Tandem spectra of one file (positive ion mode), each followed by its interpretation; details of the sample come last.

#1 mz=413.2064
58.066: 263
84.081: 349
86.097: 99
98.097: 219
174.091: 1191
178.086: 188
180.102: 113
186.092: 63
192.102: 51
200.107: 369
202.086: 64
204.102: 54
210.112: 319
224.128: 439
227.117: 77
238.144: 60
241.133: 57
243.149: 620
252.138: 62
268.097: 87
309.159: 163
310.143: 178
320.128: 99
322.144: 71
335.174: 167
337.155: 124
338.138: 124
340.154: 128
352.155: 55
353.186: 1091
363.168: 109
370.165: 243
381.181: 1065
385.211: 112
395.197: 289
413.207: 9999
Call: Likely formula C23H28N2O5 ([M+H]+, ion C23H29N2O5+). RT = 287 s.
Peak assignments: 58.066 C3H8N+ | 84.081 C5H10N+ | 86.097 C5H12N+ | 98.097 C6H12N+ | 174.091 C11H12NO+ | 178.086 C10H12NO2+ | 180.102 C10H14NO2+ | 186.092 C12H12NO+ | 192.102 C11H14NO2+ | 200.107 C13H14NO+ | 202.086 C12H12NO2+ | 204.102 C12H14NO2+ | 210.112 C11H16NO3+ | 224.128 C12H18NO3+ | 227.117 C14H15N2O+ | 238.144 C13H20NO3+ | 241.133 C15H17N2O+ | 243.149 C15H19N2O+ | 252.138 C17H18NO+ | 268.097 C16H14NO3+ | 309.159 C19H21N2O2+ | 310.143 C19H20NO3+ | 320.128 C20H18NO3+ loss of C3H11NO2 | 322.144 C20H20NO3+ loss of C3H9NO2 | 335.174 C21H23N2O2+ loss of C2H6O3 | 337.155 C20H21N2O3+ loss of C3H8O2 | 338.138 C20H20NO4+ loss of C3H9NO | 340.154 C20H22NO4+ loss of C3H7NO | 352.155 C21H22NO4+ loss of C2H7NO | 353.186 C21H25N2O3+ loss of C2H4O2 | 370.165 C21H24NO5+ loss of C2H5N | 381.181 C22H25N2O4+ loss of CH4O | 385.211 C22H29N2O4+ loss of CO | 395.197 C23H27N2O4+ loss of H2O | 413.207 C23H29N2O5+ (precursor)

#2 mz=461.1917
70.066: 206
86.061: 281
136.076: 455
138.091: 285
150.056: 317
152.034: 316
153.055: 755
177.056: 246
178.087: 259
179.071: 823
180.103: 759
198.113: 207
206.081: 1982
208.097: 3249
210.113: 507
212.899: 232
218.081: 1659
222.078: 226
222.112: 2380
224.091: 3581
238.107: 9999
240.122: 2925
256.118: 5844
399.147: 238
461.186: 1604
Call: Likely formula C23H28N2O8 ([M+H]+, ion C23H29N2O8+). RT = 291 s.
Peak assignments: 136.076 C8H10NO+ | 153.055 C8H9O3+ | 179.071 C10H11O3+ | 180.103 C10H14NO2+ | 206.081 C11H12NO3+ | 208.097 C11H14NO3+ | 210.113 C11H16NO3+ | 218.081 C12H12NO3+ | 222.112 C12H16NO3+ | 224.091 C11H14NO4+ | 238.107 C12H16NO4+ | 240.122 C12H18NO4+ | 256.118 C12H18NO5+

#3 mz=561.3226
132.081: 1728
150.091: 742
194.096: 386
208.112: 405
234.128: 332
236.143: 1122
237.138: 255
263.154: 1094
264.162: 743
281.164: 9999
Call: Ion formula probably C36H41N4O2+. RT = 304 s.
Peak assignments: 132.081 C9H10N+ | 150.091 C9H12NO+ | 208.112 C15H14N+ | 236.143 C17H18N+ | 263.154 C18H19N2+ | 281.164 C18H21N2O+

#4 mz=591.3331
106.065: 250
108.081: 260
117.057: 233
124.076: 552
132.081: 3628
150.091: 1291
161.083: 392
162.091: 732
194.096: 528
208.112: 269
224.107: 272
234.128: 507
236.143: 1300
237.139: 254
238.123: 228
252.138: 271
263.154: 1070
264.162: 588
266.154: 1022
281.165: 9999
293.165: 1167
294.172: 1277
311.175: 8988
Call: Ion formula probably C37H43N4O3+. RT = 304 s.
Peak assignments: 124.076 C7H10NO+ | 132.081 C9H10N+ | 150.091 C9H12NO+ | 162.091 C10H12NO+ | 194.096 C14H12N+ | 234.128 C17H16N+ | 236.143 C17H18N+ | 263.154 C18H19N2+ | 266.154 C18H20NO+ | 281.165 C18H21N2O+ | 293.165 C19H21N2O+ | 294.172 C19H22N2O+• | 311.175 C19H23N2O2+

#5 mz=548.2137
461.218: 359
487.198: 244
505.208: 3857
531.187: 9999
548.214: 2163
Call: Neutral losses: NH3 to 531.187, HNCO to 505.208. No confident formula. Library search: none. RT = 305 s

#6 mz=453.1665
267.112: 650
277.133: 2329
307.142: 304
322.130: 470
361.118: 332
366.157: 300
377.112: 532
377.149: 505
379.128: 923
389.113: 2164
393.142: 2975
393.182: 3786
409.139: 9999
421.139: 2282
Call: Neutral losses: CH4O to 421.139, C6H8O6 to 277.133. No confident formula. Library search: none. RT = 309 s

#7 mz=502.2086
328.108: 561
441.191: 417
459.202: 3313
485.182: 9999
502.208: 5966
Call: Tentatively CC(C)(C(=O)NC(N)=O)C1c2ccccc2Oc2nc(-c3ccc(C(=O)N4CCOCC4)nc3)ccc21 or a related isomer (C27H27N5O5, [M+H]+). RT = 310 s.
Peak assignments: 328.108 C20H14N3O2+ | 441.191 C26H25N4O3+ loss of CH3NO2 | 459.202 C26H27N4O4+ loss of HNCO | 485.182 C27H25N4O5+ loss of NH3 | 502.208 C27H28N5O5+ (precursor)
Chance of each structure for C27H27N5O5 [M+H]+: CC(C)(C(=O)NC(N)=O)C1c2ccccc2Oc2nc(-c3ccc(C(=O)N4CCOCC4)nc3)ccc21, p=39% | not listed, p=61%

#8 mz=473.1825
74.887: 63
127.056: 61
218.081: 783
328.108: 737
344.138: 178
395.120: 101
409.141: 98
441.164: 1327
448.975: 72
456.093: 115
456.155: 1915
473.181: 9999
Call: Ion formula probably C26H25N4O5+. RT = 311 s.
Peak assignments: 218.081 C12H12NO3+ | 328.108 C20H14N3O2+ | 344.138 C21H18N3O2+ | 456.155 C26H22N3O5+ loss of NH3 | 473.181 C26H25N4O5+ (precursor)

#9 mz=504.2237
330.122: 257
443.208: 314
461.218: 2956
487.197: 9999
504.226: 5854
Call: Neutral losses: NH3 to 487.197, HNCO to 461.218. Tentative formulas, best first: C26H34NO9+ (score 0.68, explains 92%); C21H39NNaO9S+ (score 0.13, explains 100%). If right, neutral C26H30O9, [M+NH4]+. Assuming C26H34NO9+: peaks explained: 487.197 C26H31O9+, 461.218 C25H33O8+. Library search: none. RT = 313 s

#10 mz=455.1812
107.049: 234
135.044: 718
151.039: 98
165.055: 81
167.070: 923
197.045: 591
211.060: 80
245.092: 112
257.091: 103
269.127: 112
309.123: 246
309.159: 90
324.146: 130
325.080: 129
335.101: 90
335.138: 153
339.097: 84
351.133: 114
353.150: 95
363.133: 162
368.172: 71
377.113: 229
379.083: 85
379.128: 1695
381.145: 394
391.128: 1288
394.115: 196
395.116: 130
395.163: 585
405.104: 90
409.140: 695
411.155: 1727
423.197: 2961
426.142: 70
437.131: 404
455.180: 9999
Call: The ion is C24H27N2O7+. A better scan would help confirm this. RT = 313 s.
Peak assignments: 107.049 C7H7O+ | 135.044 C8H7O2+ | 167.070 C9H11O3+ | 197.045 C9H9O5+ | 309.123 C18H17N2O3+ | 335.138 C20H19N2O3+ | 363.133 C21H19N2O4+ loss of C3H8O3 | 377.113 C21H17N2O5+ loss of C3H10O2 | 379.128 C21H19N2O5+ loss of C3H8O2 | 381.145 C21H21N2O5+ loss of C3H6O2 | 391.128 C22H19N2O5+ loss of C2H8O2 | 409.140 C22H21N2O6+ loss of C2H6O | 411.155 C22H23N2O6+ loss of C2H4O | 455.180 C24H27N2O7+ (precursor)

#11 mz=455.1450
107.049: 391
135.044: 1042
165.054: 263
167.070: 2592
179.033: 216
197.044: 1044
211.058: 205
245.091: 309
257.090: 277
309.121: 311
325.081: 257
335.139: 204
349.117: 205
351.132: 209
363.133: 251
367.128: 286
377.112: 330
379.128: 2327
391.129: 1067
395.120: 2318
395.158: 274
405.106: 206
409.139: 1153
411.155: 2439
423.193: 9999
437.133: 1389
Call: Ion formula probably C23H23N2O8+. RT = 314 s.
Peak assignments: 135.044 C8H7O2+ | 167.070 C9H11O3+ | 197.044 C9H9O5+ | 379.128 C21H19N2O5+ loss of C2H4O3 | 391.129 C22H19N2O5+ loss of CH2O2 + H2O | 409.139 C22H21N2O6+ loss of CH2O2 | 411.155 C22H23N2O6+ loss of CO2 | 437.133 C23H21N2O7+ loss of H2O
Chance of each structure for C23H22N2O8 [M+H]+: Paucidactine B, COC(=O)N1c2c(ccc3c2OCO3)C23C4OC(=O)C5(O)CC6(CCCN(C4=O)C62)CCC153, p=18% | not listed, p=82%

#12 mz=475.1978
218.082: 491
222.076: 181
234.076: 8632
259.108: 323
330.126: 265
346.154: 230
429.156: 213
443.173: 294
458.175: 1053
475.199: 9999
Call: Ion formula probably C25H31O9+. A better scan would help confirm this. RT = 314 s

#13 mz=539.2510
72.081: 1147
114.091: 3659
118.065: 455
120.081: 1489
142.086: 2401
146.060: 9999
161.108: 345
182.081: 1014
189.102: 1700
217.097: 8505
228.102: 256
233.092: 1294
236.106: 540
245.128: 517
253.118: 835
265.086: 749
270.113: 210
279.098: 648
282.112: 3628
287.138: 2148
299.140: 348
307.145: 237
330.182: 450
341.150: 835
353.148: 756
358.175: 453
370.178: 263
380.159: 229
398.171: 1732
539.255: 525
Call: Small ions: 120.081 C8H10N+, 114.091 C6H12NO+, 72.081 C4H10N+. No confident formula. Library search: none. RT = 320 s

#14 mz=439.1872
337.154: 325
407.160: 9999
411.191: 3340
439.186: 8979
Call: Neutral losses: CH4O to 407.160. Tentative formulas, best first: C24H27N2O6+ (score 0.49, explains 87%). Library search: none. RT = 330 s

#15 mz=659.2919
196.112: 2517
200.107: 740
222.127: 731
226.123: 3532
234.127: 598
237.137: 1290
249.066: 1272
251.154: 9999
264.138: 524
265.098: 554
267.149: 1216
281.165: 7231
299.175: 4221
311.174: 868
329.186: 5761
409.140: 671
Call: The ion is C31H47O15+. A better scan would help confirm this. Much of the strong signal is not assigned to this ion. RT = 335 s

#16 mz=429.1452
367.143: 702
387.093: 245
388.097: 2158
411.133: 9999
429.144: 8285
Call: Tentative formulas, best first: C25H21N2O5+ (score 0.62, explains 69%). If right, neutral C25H20N2O5, [M+H]+. Assuming C25H21N2O5+: assigned ions: 411.133 C25H19N2O4+, 367.143 C24H19N2O2+. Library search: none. RT = 341 s

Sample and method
Organism or sample type: Ochrosia elliptica
Instrument: Orbitrap Fusion
Study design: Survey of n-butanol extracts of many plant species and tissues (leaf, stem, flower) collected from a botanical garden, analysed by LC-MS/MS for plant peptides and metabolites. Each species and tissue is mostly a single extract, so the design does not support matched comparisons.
Material: stem
Setting: botanical garden, adult live plants
Dataset: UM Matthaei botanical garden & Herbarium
Tags: Plant peptides
